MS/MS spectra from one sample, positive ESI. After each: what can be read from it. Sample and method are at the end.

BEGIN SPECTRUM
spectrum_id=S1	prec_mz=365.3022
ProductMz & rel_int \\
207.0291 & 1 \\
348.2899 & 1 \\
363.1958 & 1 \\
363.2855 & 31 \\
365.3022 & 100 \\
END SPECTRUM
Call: Ion formula C21H42NaO3+; adduct and structure open. Another ion of the same compound would help confirm this. Eluted at 622 s.

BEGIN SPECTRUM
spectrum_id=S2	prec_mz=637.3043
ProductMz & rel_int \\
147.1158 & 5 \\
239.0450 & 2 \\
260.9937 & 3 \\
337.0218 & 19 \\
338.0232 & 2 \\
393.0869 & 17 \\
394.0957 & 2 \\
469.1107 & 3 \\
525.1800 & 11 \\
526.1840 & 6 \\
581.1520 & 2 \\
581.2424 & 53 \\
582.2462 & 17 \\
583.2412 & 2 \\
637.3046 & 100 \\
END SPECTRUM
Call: Best ion formula, uncertain: C33H51O8P2+. Estimated probability 0.58. Eluted at 613 s.
Peak assignments: 637.3046 C33H51O8P2+ precursor; 581.2424 C29H43O8P2+; 525.1800 C25H35O8P2+; 393.0869 C15H23O8P2+; 147.1158 C11H15+
Candidates for C33H50O8P2 [M+H]+, with the chance of each: CC(C)(C)c1ccc(OP2(=O)OCC3(CO2)COP(=O)(Oc2ccc(C(C)(C)C)cc2C(C)(C)C)OC3)c(C(C)(C)C)c1 0.47; none of these 0.53

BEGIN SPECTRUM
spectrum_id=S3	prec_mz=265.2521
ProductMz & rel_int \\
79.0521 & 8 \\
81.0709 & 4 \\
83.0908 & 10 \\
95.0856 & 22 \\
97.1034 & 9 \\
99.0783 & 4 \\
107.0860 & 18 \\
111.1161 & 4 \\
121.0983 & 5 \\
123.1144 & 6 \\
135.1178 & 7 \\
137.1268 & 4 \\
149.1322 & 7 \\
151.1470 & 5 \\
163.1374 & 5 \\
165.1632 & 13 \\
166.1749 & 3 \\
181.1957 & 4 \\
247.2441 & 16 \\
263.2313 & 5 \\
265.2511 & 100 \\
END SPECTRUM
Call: Ion C18H33O+, likely [M+H]+ of C18H32O; structure open. Eluted at 628 s.

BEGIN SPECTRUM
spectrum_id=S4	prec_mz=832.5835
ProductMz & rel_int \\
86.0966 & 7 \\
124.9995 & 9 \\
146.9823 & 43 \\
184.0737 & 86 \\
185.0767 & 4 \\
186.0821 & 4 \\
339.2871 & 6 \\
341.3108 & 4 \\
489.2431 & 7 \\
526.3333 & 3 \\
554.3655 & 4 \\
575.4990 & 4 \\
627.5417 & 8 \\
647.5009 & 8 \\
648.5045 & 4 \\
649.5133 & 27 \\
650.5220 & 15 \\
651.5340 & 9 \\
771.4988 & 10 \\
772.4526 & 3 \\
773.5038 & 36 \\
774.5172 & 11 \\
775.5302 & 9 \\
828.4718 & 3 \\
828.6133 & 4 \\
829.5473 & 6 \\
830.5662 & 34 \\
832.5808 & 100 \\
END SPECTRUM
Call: Best ion formula, uncertain: C46H84NNaO8P+. Likely class: Glycerophospholipids. Estimated probability 0.61. Eluted at 621 s.
Peak assignments: 832.5808 C46H84NNaO8P+ precursor; 774.5172 C43H76NaO8P+•; 650.5220 C37H74NNaO4P+; 575.4990 C35H68NaO4+; 339.2871 C19H40NaO3+; 146.9823 C2H5NaO4P+; 86.0966 C5H12N+

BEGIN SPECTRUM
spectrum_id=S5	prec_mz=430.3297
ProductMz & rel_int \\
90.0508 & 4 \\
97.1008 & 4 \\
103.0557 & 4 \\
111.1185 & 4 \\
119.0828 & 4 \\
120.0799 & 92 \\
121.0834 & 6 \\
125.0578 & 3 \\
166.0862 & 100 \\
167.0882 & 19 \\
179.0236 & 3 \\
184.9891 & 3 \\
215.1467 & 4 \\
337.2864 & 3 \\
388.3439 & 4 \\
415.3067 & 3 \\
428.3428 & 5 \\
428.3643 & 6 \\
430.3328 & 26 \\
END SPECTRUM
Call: Ion formula C27H44NO3+; adduct and structure open. A better scan would help confirm this. Estimated probability 0.97. Eluted at 623 s.
Peak assignments: 430.3328 C27H44NO3+ precursor; 166.0862 C9H12NO2+; 120.0799 C8H10N+

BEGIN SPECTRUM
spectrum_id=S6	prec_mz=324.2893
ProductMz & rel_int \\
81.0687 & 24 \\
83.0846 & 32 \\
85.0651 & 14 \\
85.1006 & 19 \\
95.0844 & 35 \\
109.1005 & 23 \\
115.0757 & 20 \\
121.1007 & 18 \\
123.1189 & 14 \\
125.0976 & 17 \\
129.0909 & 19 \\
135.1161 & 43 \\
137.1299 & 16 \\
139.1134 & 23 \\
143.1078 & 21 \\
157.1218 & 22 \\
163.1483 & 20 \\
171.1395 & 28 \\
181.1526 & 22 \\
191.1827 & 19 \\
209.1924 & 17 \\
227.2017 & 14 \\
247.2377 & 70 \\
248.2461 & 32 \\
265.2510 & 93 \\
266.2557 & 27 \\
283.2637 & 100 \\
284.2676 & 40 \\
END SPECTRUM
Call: Ion formula C20H38NO2+; adduct and structure open. A better scan would help confirm this. Eluted at 628 s.

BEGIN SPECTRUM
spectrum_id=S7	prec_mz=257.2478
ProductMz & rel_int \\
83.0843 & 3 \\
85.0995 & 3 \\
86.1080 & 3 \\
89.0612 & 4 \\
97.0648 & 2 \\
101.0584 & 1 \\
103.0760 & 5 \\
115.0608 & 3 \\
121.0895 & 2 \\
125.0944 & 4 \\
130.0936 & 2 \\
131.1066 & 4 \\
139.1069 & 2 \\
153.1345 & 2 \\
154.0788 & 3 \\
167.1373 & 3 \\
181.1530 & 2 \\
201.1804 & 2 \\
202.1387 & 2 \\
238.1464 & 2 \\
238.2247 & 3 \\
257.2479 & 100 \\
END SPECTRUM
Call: Ion C16H33O2+, likely [M+H]+ of C16H32O2; structure open. Eluted at 615 s.

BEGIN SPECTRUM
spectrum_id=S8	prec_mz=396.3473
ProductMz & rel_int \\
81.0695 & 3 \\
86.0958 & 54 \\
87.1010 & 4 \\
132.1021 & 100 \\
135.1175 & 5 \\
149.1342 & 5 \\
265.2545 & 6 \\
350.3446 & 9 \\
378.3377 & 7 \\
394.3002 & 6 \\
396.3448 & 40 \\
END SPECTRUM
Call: Tentatively the lipid FA 18:1 amide of leucine (C24H45NO3, [M+H]+). A better scan would help confirm this. Estimated probability 0.60. Eluted at 625 s.
Peak assignments: 396.3448 C24H46NO3+ precursor; 378.3377 C24H44NO2+; 135.1175 C10H15+; 132.1021 C6H14NO2+; 86.0958 C5H12N+

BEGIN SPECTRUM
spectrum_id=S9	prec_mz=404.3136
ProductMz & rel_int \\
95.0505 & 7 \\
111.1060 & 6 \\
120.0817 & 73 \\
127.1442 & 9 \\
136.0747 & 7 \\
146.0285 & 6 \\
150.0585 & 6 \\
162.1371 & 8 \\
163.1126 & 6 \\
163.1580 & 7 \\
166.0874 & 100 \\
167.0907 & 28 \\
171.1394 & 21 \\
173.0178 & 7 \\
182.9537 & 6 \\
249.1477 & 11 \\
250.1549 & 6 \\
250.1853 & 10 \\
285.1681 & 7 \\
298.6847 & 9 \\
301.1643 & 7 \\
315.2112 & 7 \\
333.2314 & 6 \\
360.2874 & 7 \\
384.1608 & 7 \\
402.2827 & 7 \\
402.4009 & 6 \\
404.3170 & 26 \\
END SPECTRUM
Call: Ion formula C25H42NO3+; adduct and structure open. A better scan would help confirm this. Eluted at 614 s.

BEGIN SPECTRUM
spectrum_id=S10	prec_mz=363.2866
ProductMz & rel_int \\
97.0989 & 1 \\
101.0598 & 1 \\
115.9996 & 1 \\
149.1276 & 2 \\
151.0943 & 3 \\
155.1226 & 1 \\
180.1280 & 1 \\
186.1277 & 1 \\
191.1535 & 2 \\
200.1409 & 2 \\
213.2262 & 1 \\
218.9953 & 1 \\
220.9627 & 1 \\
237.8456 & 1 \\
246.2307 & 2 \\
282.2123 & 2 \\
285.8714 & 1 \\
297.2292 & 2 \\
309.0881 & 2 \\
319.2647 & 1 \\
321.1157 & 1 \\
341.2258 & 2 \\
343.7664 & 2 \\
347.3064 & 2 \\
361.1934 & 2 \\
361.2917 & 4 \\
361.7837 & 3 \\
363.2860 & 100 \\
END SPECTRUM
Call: Best ion formula, uncertain: C21H40NaO3+. Another ion of the same compound would help confirm this. Eluted at 624 s.

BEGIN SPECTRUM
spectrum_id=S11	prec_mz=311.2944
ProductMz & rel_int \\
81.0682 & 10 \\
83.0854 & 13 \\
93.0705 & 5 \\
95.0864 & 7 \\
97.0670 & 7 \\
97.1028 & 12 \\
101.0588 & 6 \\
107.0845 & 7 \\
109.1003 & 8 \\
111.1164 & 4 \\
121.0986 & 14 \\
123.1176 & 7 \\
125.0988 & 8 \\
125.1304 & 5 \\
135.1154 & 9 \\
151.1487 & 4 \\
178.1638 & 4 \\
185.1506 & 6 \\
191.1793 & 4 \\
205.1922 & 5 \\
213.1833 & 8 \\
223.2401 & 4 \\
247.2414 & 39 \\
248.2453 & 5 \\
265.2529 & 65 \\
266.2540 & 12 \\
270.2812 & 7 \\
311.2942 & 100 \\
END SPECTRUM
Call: Tentatively the lipid FA 18:1 ethyl ester (C20H38O2, [M+H]+). A better scan would help confirm this. Estimated probability 0.52. Eluted at 618 s.
Peak assignments: 311.2942 C20H39O2+ precursor; 265.2529 C18H33O+; 247.2414 C18H31+; 151.1487 C11H19+; 123.1176 C9H15+; 111.1164 C8H15+; 109.1003 C8H13+; 107.0845 C8H11+; 101.0588 C5H9O2+; 93.0705 C7H9+; 83.0854 C6H11+

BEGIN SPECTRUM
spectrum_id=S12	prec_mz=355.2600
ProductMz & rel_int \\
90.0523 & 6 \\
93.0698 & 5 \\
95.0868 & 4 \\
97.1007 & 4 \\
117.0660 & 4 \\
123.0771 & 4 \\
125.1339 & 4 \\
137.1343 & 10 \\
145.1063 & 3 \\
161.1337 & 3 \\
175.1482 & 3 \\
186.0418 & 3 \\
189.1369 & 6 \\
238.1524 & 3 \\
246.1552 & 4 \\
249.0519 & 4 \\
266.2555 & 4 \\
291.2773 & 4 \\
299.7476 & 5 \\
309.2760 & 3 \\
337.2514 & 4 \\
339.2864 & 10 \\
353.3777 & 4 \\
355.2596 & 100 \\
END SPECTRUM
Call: Best ion formula, uncertain: C22H36NaO2+. Another ion of the same compound would help confirm this. Eluted at 630 s.

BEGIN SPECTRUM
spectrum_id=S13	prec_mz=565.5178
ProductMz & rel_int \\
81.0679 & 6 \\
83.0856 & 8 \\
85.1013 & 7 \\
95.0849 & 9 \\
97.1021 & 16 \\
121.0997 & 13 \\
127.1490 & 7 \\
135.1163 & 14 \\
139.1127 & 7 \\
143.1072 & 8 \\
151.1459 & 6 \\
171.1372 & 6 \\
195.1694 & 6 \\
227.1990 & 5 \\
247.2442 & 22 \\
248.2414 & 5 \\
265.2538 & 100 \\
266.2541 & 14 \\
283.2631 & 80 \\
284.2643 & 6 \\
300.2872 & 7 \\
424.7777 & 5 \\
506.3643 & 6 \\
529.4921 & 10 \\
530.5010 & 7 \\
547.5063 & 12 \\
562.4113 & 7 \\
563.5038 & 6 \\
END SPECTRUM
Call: Ion formula C36H69O4+; adduct and structure open. A better scan would help confirm this. Eluted at 630 s.

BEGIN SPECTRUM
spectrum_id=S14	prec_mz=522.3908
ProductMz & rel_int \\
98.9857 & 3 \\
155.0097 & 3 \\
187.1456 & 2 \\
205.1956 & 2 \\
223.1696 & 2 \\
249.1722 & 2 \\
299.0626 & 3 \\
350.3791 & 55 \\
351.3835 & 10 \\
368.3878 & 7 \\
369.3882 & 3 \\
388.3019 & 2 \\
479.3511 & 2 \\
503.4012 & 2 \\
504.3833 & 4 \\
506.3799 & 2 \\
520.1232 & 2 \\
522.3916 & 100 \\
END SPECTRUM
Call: Tentatively the lipid LPE O-22:1 (C27H56NO6P, [M+H]+). Estimated probability 0.58. Eluted at 631 s.
Peak assignments: 522.3916 C27H57NO6P+ precursor; 368.3878 C24H50NO+; 350.3791 C24H48N+; 155.0097 C3H8O5P+

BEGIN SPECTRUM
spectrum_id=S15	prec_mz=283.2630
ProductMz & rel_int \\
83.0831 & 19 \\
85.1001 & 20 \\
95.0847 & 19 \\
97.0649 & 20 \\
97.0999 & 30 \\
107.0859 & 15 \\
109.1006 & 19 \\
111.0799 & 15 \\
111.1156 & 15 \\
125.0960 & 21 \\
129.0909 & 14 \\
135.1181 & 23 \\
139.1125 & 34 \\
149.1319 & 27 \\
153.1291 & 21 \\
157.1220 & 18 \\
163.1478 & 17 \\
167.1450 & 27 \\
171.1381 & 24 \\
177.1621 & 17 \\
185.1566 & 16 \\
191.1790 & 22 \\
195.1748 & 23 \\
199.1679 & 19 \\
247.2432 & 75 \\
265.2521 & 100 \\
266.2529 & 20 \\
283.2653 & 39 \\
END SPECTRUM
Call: Ion formula C18H35O2+; adduct and structure open. A better scan would help confirm this. Estimated probability 0.97. Eluted at 628 s.
Peak assignments: 283.2653 C18H35O2+ precursor; 265.2521 C18H33O+; 195.1748 C13H23O+; 171.1381 C10H19O2+; 157.1220 C9H17O2+; 149.1319 C11H17+; 139.1125 C9H15O+; 129.0909 C7H13O2+; 125.0960 C8H13O+; 111.0799 C7H11O+; 109.1006 C8H13+; 107.0859 C8H11+; 97.0649 C6H9O+; 95.0847 C7H11+; 85.1001 C6H13+

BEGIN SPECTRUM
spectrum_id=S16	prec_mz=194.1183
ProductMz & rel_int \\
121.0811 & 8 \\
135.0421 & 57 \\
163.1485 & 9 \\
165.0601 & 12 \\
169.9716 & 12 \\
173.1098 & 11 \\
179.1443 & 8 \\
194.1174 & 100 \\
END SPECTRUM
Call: Best ion formula, uncertain: C11H16NO2+. A better scan would help confirm this. Eluted at 611 s.

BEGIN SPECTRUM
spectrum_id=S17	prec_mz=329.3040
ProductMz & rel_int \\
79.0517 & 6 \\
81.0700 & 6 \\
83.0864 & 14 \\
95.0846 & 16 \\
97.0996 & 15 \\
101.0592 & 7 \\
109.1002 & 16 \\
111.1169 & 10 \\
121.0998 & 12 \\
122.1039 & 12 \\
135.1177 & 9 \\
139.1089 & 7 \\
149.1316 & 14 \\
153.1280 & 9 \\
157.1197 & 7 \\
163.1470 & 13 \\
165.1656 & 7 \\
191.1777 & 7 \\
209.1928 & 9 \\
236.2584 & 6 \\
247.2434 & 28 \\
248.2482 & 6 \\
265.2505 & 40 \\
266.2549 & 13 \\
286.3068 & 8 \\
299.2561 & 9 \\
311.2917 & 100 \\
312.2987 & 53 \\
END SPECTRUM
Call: Ion formula C20H41O3+; adduct and structure open. A better scan would help confirm this. Eluted at 626 s.

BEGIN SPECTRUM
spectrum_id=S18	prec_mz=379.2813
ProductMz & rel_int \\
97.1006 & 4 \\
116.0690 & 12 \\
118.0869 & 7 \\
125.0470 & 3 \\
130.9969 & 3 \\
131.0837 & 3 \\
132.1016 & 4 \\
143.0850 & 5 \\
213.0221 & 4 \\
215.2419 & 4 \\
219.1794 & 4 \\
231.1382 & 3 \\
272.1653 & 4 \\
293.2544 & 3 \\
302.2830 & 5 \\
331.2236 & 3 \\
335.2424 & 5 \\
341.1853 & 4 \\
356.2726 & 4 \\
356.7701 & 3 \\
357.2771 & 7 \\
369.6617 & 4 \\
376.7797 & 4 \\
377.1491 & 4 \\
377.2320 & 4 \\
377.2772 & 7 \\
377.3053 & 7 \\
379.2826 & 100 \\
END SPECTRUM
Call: Ion formula C21H40NaO4+; adduct and structure open. A better scan would help confirm this. Eluted at 611 s.

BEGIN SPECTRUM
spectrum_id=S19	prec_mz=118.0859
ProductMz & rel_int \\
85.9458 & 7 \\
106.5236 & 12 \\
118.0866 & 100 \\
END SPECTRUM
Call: Best ion formula, uncertain: C5H12NO2+. A better scan would help confirm this. Eluted at 625 s.

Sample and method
Source: Mus musculus
MS platform: maXis
Study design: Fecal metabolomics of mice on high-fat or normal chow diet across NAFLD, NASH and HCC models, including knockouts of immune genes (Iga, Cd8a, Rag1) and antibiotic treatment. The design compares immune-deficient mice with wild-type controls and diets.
Sample: antibiotics: none; time: 11 months; material: feces; strain: C57Bl/6; extract: ethanol-water (9:1); method: reverse phase C18, ESI positive, maXis Impact HD; treatment: high-fat diet; health: HCC
Dataset: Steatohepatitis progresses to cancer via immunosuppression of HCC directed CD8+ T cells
